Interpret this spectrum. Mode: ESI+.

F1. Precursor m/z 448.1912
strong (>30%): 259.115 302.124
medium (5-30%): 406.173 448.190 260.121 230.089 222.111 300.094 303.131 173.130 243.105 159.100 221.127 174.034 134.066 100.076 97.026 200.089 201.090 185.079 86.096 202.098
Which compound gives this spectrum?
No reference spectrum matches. No formula scored well. Fragments with one fitting formula: 86.096 C5H12N+. Retention 176 s.

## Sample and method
The study covers: Homo sapiens, Bacteria
Instrument: Orbitrap Fusion
Preparation in this study: Fecal samples; TMT MS3 quantitative proteomics on Orbitrap Fusion; metabolomics by LC-MS/MS on Bruker Maxis qTOF.
Dataset: UC Severity Multiomics MSV000082094
Repository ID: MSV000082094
